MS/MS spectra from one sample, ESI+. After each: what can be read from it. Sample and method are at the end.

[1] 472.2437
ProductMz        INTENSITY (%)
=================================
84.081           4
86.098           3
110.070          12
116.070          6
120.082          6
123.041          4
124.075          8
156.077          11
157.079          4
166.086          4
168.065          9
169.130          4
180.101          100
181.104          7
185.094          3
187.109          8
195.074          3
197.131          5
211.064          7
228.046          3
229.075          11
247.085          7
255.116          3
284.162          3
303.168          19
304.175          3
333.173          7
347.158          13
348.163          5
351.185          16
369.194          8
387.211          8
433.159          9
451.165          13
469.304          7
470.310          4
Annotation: Best ion formula, uncertain: C25H34N3O6+. This ion alone may not settle the call. It comes off at 253 s.
Assigned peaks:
- m/z 110.070 C5H8N3+
- m/z 116.070 C5H10NO2+
- m/z 120.082 C8H10N+
- m/z 123.041 C2H7N2O4+
- m/z 124.075 C7H10NO+
- m/z 156.077 C6H10N3O2+
- m/z 166.086 C9H12NO2+
- m/z 168.065 C8H10NO3+
- m/z 180.101 C10H14NO2+
- m/z 197.131 C15H17+
- m/z 229.075 C16H9N2+
- m/z 247.085 C16H11N2O+
- m/z 303.168 C17H23N2O3+
- m/z 347.158 C18H23N2O5+

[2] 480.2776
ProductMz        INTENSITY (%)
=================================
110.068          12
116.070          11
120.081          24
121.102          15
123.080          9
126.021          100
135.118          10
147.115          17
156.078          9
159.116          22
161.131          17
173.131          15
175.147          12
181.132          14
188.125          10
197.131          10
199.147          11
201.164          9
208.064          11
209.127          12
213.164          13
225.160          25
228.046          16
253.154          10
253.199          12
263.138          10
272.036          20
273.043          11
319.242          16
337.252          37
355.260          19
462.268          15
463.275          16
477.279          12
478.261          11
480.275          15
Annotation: Best ion formula, uncertain: C26H42NO5S+. Likely class: Steroids and steroid derivatives. It comes off at 254 s.
Assigned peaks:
- m/z 116.070 C5H10NO2+
- m/z 120.081 C8H10N+
- m/z 121.102 C9H13+
- m/z 123.080 C8H11O+
- m/z 126.021 C2H8NO3S+
- m/z 147.115 C11H15+
- m/z 159.116 C12H15+
- m/z 161.131 C12H17+
- m/z 173.131 C13H17+
- m/z 175.147 C13H19+
- m/z 197.131 C15H17+
- m/z 199.147 C15H19+
- m/z 201.164 C15H21+
- m/z 208.064 C7H14NO4S+
- m/z 228.046 C13H10NOS+
- m/z 253.199 C16H29S+
- m/z 355.260 C24H35O2+
- m/z 462.268 C26H40NO4S+ loss of H2O
- m/z 480.275 C26H42NO5S+ precursor

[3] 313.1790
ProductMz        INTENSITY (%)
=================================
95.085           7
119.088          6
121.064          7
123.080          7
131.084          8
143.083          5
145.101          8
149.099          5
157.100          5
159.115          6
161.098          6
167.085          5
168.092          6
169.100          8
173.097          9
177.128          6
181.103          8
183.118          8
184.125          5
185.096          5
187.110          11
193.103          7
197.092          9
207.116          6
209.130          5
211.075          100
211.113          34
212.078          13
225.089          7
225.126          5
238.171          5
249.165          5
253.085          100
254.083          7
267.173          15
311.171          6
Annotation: Best ion formula, uncertain: C20H25O3+. This ion alone may not settle the call. It comes off at 256 s.

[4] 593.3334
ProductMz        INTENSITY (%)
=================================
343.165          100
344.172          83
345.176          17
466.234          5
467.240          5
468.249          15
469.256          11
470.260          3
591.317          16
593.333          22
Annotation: C33H45N4O6+; most likely C33H44N4O6 as [M+H]+. No structure assigned. Likely class: Tetrapyrroles and derivatives. It comes off at 257 s.
Assigned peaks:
- m/z 467.240 C28H35O6+
- m/z 469.256 C28H37O6+
- m/z 593.333 C33H45N4O6+ precursor
Chance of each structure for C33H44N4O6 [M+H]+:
- 0.12 CCC1=C(C)C(=O)NC1CC1=NC(=Cc2[nH]c(CC3NC(=O)C(CC)C3C)c(C)c2CCC(=O)O)C(CCC(=O)O)=C1C (in silico)
- 0.04 CCC=C(C)C(Cc1[nH]c(C=C2N=C(CC3NC(=O)C(C)=C3CC)C(C)=C2CCC(=O)O)c(CCC(=O)O)c1C)NC=O
- 0.84 other

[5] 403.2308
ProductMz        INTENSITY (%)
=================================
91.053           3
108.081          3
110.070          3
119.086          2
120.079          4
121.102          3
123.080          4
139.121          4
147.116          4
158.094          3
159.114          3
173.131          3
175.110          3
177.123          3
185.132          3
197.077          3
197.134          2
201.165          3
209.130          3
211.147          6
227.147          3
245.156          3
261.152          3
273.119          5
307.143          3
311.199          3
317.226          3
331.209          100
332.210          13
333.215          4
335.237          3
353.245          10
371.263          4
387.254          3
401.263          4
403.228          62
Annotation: C18H36NaO8+; most likely C18H36O8 as [M+Na]+. No structure assigned. This scan alone may not settle the call. It comes off at 263 s.
Chance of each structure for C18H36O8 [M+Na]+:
- 0.23 CC(O)COC(C)COC(C)COC(C)COC(C)COCCC(=O)O
- 0.09 CCC(C)COCCOCCOCCOCCOCCOCCC(=O)O
- 0.68 other

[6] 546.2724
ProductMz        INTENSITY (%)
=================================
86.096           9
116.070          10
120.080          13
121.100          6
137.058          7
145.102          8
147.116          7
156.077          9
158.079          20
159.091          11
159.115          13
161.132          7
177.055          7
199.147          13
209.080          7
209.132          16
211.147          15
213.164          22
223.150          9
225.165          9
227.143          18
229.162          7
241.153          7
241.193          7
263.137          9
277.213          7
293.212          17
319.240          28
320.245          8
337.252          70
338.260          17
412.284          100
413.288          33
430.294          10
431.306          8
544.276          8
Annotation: Small ions: 161.132 C12H17+, 147.116 C11H15+, 120.080 C8H10N+, 116.070 C5H10NO2+, 86.096 C5H12N+. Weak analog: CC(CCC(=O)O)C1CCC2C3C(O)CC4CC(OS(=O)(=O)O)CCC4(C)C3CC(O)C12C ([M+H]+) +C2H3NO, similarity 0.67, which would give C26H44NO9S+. It comes off at 266 s.

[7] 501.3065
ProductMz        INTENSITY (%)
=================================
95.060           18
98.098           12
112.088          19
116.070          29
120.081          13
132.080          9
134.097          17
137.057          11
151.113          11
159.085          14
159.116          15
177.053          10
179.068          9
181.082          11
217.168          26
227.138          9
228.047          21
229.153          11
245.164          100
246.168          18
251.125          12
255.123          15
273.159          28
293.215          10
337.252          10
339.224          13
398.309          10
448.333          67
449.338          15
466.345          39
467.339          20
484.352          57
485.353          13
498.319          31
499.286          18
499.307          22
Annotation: Small ions: 120.081 C8H10N+, 116.070 C5H10NO2+, 98.098 C6H12N+. It comes off at 271 s.

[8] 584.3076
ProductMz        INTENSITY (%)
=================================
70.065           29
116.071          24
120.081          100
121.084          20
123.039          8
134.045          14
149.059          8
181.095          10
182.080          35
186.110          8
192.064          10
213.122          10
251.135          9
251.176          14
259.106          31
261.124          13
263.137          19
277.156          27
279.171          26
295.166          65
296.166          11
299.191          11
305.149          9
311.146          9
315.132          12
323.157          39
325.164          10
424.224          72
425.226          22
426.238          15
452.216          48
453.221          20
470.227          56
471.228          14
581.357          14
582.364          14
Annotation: Small ions: 120.081 C8H10N+, 116.071 C5H10NO2+, 70.065 C4H8N+. Often a marker: 120.081 (phenylalanine immonium), 70.065 (proline immonium); isomers are possible. It comes off at 271 s.

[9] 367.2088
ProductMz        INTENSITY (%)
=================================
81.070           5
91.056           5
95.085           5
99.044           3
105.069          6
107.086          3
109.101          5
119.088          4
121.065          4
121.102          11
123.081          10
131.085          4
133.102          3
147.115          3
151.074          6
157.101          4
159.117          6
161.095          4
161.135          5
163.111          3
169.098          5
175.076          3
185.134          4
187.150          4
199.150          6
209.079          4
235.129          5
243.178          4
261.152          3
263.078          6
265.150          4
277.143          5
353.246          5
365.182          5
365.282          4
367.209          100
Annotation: Best ion formula, uncertain: C20H31O6+. It comes off at 272 s.
Assigned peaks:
- m/z 81.070 C6H9+
- m/z 95.085 C7H11+
- m/z 99.044 C5H7O2+
- m/z 105.069 C8H9+
- m/z 107.086 C8H11+
- m/z 109.101 C8H13+
- m/z 121.065 C8H9O+
- m/z 121.102 C9H13+
- m/z 123.081 C8H11O+
- m/z 131.085 C10H11+
- m/z 147.115 C11H15+
- m/z 151.074 C9H11O2+
- m/z 157.101 C12H13+
- m/z 159.117 C12H15+
- m/z 161.095 C11H13O+
- m/z 163.111 C11H15O+
- m/z 175.076 C11H11O2+
- m/z 209.079 C11H13O4+
- m/z 277.143 C16H21O4+ loss of C4H10O2
- m/z 367.209 C20H31O6+ precursor

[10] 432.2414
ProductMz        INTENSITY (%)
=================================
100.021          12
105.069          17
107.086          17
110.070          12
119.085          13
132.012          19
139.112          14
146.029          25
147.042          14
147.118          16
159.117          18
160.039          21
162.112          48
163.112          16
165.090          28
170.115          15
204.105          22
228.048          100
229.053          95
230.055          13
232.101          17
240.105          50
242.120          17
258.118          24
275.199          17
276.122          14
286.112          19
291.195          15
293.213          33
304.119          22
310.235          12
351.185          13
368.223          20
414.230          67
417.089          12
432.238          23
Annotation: C21H38NO6S+; most likely C21H37NO6S as [M+H]+. No structure assigned. It comes off at 273 s.
Assigned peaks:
- m/z 100.021 C4H6NS+
- m/z 105.069 C8H9+
- m/z 107.086 C8H11+
- m/z 119.085 C9H11+
- m/z 132.012 C4H6NO2S+
- m/z 139.112 C9H15O+
- m/z 147.042 C9H7O2+
- m/z 147.118 C8H19S+
- m/z 159.117 C12H15+
- m/z 160.039 C9H6NO2+
- m/z 162.112 C7H16NO3+
- m/z 165.090 C10H13O2+
- m/z 204.105 C9H18NO2S+
- m/z 229.053 C10H13O4S+
- m/z 232.101 C10H18NO3S+
- m/z 240.105 C12H18NO2S+
- m/z 242.120 C12H20NO2S+
- m/z 275.199 C18H27O2+
- m/z 286.112 C13H20NO4S+
- m/z 293.213 C15H33O3S+
- m/z 304.119 C13H22NO5S+
- m/z 310.235 C18H32NO3+
- m/z 368.223 C20H34NO3S+ loss of CH2O2 + H2O
- m/z 414.230 C21H36NO5S+ loss of H2O
- m/z 432.238 C21H38NO6S+ precursor

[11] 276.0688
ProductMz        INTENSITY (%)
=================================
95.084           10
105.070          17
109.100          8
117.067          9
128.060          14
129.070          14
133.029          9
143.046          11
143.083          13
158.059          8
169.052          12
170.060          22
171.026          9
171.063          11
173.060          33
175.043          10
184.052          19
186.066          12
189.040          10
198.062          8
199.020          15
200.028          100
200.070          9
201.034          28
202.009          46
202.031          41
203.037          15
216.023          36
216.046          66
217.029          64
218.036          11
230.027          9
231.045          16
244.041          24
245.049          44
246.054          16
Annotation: Best ion formula, uncertain: C14H14NO3S+. It comes off at 275 s.
Assigned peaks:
- m/z 105.070 C8H9+
- m/z 129.070 C10H9+
- m/z 133.029 C8H5O2+
- m/z 158.059 C10H8NO+
- m/z 170.060 C11H8NO+
- m/z 171.026 C11H7S+
- m/z 173.060 C11H9O2+
- m/z 199.020 C12H7OS+ loss of C2H7NO2
- m/z 200.070 C12H10NO2+ loss of C2H4OS
- m/z 202.031 C11H8NOS+ loss of C3H6O2
- m/z 216.046 C12H10NOS+ loss of C2H4O2
- m/z 217.029 C12H9O2S+ loss of C2H5NO
- m/z 230.027 C12H8NO2S+ loss of C2H6O
- m/z 231.045 C13H11O2S+ loss of CH3NO
- m/z 244.041 C13H10NO2S+ loss of CH4O

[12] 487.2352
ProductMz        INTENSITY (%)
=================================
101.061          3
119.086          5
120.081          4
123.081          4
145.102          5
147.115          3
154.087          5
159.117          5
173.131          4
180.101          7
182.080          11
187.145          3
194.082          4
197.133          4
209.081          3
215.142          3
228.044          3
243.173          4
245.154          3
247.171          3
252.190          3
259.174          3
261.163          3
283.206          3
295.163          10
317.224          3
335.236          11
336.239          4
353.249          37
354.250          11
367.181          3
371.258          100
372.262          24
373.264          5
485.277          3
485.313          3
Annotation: Best ion formula, uncertain: C24H39O8S+. Likely class: Steroids and steroid derivatives. It comes off at 278 s.
Assigned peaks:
- m/z 119.086 C9H11+
- m/z 145.102 C11H13+
- m/z 159.117 C12H15+
- m/z 197.133 C15H17+
- m/z 335.236 C21H35OS+
- m/z 371.258 C21H39O3S+
Chance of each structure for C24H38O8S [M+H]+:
- 0.21 CC(CCC(=O)O)C1CCC2C3C(OS(=O)(=O)O)CC4CC(=O)CCC4(C)C3CC(O)C12C
- 0.03 CC(CCC(=O)O)C1CCC2C3C(O)C=C4CC(OS(=O)(=O)O)CCC4(C)C3CC(O)C12C (in silico)
- 0.76 other

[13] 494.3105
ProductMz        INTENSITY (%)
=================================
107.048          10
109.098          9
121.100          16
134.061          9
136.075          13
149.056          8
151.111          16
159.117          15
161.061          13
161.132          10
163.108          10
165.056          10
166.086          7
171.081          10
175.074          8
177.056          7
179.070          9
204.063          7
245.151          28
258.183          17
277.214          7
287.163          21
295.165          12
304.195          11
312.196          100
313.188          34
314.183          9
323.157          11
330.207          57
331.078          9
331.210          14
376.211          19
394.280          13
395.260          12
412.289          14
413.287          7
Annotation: C27H44NO7+; most likely C27H43NO7 as [M+H]+. No structure assigned. This scan alone may not settle the call. It comes off at 279 s.
Assigned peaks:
- m/z 107.048 C7H7O+
- m/z 121.100 C9H13+
- m/z 136.075 C8H10NO+
- m/z 151.111 C10H15O+
- m/z 159.117 C12H15+
- m/z 161.132 C12H17+
- m/z 166.086 C9H12NO2+
- m/z 171.081 C12H11O+
- m/z 175.074 C11H11O2+
- m/z 179.070 C10H11O3+
- m/z 245.151 C16H21O2+
- m/z 258.183 C17H24NO+
- m/z 277.214 C18H29O2+
- m/z 287.163 C18H23O3+
- m/z 330.207 C20H28NO3+
- m/z 376.211 C21H30NO5+
- m/z 394.280 C19H40NO7+
- m/z 395.260 C26H35O3+ loss of CH9NO4
- m/z 413.287 C23H41O6+ loss of C4H3NO

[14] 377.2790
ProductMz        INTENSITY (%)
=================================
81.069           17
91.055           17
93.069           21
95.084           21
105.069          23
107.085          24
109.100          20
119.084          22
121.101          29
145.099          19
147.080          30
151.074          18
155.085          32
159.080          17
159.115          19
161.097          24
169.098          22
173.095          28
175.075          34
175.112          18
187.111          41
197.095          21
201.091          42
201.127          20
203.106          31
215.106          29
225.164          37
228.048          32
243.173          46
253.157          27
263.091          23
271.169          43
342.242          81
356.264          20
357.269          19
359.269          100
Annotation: C22H37N2O3+; most likely C22H36N2O3 as [M+H]+. No structure assigned. It comes off at 280 s.
Assigned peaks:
- m/z 81.069 C6H9+
- m/z 91.055 C7H7+
- m/z 93.069 C7H9+
- m/z 95.084 C7H11+
- m/z 105.069 C8H9+
- m/z 107.085 C8H11+
- m/z 109.100 C8H13+
- m/z 119.084 C9H11+
- m/z 121.101 C9H13+
- m/z 145.099 C11H13+
- m/z 147.080 C10H11O+
- m/z 151.074 C9H11O2+
- m/z 155.085 C12H11+
- m/z 159.080 C11H11O+
- m/z 159.115 C12H15+
- m/z 161.097 C11H13O+
- m/z 169.098 C8H13N2O2+
- m/z 173.095 C12H13O+
- m/z 175.075 C11H11O2+
- m/z 175.112 C12H15O+
- m/z 187.111 C13H15O+
- m/z 197.095 C14H13O+
- m/z 201.091 C13H13O2+
- m/z 201.127 C14H17O+
- m/z 203.106 C13H15O2+
- m/z 243.173 C17H23O+
- m/z 342.242 C22H32NO2+ loss of H2O + NH3
- m/z 359.269 C22H35N2O2+ loss of H2O

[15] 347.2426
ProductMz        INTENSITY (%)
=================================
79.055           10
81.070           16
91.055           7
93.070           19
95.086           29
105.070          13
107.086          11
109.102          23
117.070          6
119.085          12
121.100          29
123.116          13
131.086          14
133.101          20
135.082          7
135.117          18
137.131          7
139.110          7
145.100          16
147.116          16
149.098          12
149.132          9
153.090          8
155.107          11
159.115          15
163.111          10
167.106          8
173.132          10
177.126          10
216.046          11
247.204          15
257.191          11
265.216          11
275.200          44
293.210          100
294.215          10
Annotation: C18H35O6+; most likely C18H34O6 as [M+H]+. No structure assigned. Likely class: Fatty Acyls. It comes off at 282 s.
Assigned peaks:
- m/z 79.055 C6H7+
- m/z 81.070 C6H9+
- m/z 91.055 C7H7+
- m/z 93.070 C7H9+
- m/z 95.086 C7H11+
- m/z 105.070 C8H9+
- m/z 107.086 C8H11+
- m/z 109.102 C8H13+
- m/z 117.070 C9H9+
- m/z 119.085 C9H11+
- m/z 121.100 C9H13+
- m/z 123.116 C9H15+
- m/z 131.086 C10H11+
- m/z 133.101 C10H13+
- m/z 135.117 C10H15+
- m/z 137.131 C10H17+
- m/z 139.110 C9H15O+
- m/z 145.100 C11H13+
- m/z 147.116 C11H15+
- m/z 149.132 C11H17+
- m/z 153.090 C9H13O2+
- m/z 155.107 C9H15O2+
- m/z 159.115 C12H15+
- m/z 163.111 C11H15O+
- m/z 167.106 C10H15O2+
- m/z 173.132 C13H17+
- m/z 177.126 C12H17O+
- m/z 247.204 C17H27O+
- m/z 257.191 C18H25O+ loss of H10O5
- m/z 265.216 C17H29O2+ loss of CH6O4
- m/z 275.200 C18H27O2+ loss of H8O4
- m/z 293.210 C18H29O3+ loss of 3 H2O
Chance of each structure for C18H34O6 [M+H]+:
- 0.30 Phloionic acid, O=C(O)CCCCCCCC(O)C(O)CCCCCCCC(=O)O
- 0.70 other

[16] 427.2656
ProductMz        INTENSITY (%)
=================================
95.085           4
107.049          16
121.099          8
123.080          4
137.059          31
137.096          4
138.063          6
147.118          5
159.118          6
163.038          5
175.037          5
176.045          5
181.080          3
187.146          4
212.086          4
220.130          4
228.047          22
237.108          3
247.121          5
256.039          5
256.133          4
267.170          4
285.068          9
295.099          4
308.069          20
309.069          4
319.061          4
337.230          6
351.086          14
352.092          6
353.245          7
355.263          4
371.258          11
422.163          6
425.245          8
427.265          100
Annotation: Small ions: 95.085 C7H11+. It comes off at 286 s.

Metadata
Organism: Mus musculus
Acquired on: maXis
Preparation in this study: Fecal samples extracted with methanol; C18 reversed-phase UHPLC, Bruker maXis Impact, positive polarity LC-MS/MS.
Sample: extract: methanol; material: feces; method: C18 RP-UHPLC, positive mode, maXis Impact
Title: SEED Mouse Fecal
